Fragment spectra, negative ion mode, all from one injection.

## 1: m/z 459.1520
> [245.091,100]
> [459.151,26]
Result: Formula candidates: C21H23N4O8- 0.11. Elutes at 9.1 min.

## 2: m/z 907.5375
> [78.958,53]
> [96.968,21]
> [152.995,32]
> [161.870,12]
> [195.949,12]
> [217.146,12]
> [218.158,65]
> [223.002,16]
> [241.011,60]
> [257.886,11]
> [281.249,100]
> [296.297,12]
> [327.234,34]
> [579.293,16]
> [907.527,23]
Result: Ion formula C49H80O13P-; adduct and structure open. A better scan would help confirm this. Elutes at 9.1 min.

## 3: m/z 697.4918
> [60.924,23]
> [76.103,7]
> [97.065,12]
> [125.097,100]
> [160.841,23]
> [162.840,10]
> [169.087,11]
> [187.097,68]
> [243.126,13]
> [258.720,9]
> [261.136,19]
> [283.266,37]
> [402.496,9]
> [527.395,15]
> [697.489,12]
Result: Formula candidates: C40H65N4O6- 0.12. Elutes at 7.4 min.

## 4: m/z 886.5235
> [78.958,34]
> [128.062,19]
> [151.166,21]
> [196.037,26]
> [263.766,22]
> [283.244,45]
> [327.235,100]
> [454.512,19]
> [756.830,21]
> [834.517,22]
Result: Probably PE 42:10;O, C47H74NO9P, as [M+CH3COO]-. Elutes at 8.6 min.

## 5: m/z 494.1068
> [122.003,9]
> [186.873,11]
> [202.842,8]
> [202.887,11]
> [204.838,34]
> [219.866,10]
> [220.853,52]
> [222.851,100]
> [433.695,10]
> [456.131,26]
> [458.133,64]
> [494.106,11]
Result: Likely inorganic or metal-containing ion. Elutes at 7.5 min.

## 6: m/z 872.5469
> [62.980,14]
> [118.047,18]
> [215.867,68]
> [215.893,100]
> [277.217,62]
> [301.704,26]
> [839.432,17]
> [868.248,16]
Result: Tentative composition C49H79NO10P-. Much of the strong signal is not assigned to this ion. Elutes at 8.1 min.

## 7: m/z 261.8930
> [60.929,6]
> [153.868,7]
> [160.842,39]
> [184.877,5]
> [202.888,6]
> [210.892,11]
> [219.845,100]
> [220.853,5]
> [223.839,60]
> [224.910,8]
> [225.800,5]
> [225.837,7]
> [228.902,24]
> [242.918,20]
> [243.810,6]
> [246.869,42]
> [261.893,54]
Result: Likely inorganic or metal-containing ion. Elutes at 8.0 min.

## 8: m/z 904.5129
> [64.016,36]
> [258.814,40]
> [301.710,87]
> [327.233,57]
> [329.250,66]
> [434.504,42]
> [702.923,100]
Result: Ion formula C50H76NNaO10P-; adduct and structure open. This ion alone may not settle the call. Much of the strong signal is not assigned to this ion. Elutes at 9.3 min.

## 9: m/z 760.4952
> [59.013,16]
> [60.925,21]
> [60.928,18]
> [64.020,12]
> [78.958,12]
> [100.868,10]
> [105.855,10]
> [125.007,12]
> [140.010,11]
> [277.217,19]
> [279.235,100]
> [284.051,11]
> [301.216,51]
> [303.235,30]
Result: Ion formula C43H71NO8P-; adduct and structure open. A better scan would help confirm this. Elutes at 8.7 min.

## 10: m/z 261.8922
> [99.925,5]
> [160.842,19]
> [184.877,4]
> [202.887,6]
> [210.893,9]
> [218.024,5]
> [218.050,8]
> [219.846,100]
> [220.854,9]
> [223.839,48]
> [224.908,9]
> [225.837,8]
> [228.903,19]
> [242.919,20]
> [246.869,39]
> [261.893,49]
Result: Likely inorganic or metal-containing ion. Elutes at 5.5 min.

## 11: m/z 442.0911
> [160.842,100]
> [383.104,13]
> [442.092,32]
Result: Likely inorganic or metal-containing ion. A better scan would help confirm this. Elutes at 6.0 min.

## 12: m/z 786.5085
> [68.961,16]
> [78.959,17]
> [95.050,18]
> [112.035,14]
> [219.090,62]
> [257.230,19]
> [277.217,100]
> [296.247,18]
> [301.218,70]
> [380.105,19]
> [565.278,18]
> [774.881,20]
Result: Tentative composition C45H73NO8P-. Elutes at 7.8 min.

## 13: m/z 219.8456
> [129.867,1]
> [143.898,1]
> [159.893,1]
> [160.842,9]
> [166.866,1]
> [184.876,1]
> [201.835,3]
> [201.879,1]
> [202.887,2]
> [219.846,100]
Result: Likely inorganic or metal-containing ion. Elutes at 8.8 min.

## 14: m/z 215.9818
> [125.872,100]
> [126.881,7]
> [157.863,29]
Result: Likely inorganic or metal-containing ion. The spectrum may be mixed. Elutes at 6.4 min.

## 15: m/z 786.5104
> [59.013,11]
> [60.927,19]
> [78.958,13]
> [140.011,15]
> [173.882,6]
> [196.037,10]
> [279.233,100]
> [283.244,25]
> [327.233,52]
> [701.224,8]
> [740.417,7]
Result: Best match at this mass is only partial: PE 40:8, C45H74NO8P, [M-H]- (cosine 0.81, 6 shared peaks). Elutes at 9.2 min.

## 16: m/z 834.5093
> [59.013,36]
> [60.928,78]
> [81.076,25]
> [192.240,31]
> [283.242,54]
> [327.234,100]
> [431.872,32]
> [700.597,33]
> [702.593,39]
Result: A weak lead: PE 44:12, C49H74NO8P, [M-H]-. Much of the strong signal is not assigned to this ion. Elutes at 9.1 min.

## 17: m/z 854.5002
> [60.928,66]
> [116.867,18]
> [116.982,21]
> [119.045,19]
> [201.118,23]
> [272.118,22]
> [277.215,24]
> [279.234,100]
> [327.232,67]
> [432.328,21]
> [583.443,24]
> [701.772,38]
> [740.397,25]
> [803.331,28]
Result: Probably PE 40:8, C45H74NO8P, as [M-H+HCOONa]-. This ion alone may not settle the call. Elutes at 9.1 min.
Peak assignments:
- 740.397: C39H60NNaO9P- (C7H14O lost)
- 279.234: C18H31O2-
- 277.215: C16H30NaO2-
- 116.982: CH2NaO5-

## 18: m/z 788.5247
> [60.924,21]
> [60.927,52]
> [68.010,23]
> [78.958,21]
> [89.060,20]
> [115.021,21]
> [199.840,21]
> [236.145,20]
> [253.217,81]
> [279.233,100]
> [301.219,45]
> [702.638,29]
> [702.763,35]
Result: A weak lead: PE 40:7, C45H76NO8P, [M-H]-. Elutes at 8.6 min.

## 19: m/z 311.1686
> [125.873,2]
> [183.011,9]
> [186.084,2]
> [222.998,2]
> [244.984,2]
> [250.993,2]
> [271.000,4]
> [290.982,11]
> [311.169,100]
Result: Likely formula C17H28O3S ([M-H]-, ion C17H27O3S-). Elutes at 4.5 min.

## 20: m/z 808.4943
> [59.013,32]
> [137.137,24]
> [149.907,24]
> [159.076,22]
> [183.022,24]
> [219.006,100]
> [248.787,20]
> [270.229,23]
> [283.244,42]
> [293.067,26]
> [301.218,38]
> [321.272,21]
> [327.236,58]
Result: Ion formula C47H71NO8P-; adduct and structure open. A better scan would help confirm this. Elutes at 8.3 min.

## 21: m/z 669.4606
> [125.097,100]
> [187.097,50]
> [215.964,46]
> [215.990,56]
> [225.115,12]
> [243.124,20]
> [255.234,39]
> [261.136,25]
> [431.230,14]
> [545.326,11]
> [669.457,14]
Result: Ion formula C37H65O10-; adduct and structure open. Elutes at 6.2 min.

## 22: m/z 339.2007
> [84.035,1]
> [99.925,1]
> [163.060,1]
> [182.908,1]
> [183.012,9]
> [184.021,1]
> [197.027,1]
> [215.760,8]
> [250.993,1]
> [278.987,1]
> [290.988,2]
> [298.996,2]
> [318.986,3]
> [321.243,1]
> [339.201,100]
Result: Tentative composition C19H31O3S-. A better scan would help confirm this. Elutes at 7.4 min.

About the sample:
Species: Danio rerio
Acquired on: Thermo Q Exactive HF-X Orbitrap
Method: reversed phase C18, positive/negative switching, lipidomics
Material: muscle
Time: 4 weeks
Genotype: tango2 mutant
Run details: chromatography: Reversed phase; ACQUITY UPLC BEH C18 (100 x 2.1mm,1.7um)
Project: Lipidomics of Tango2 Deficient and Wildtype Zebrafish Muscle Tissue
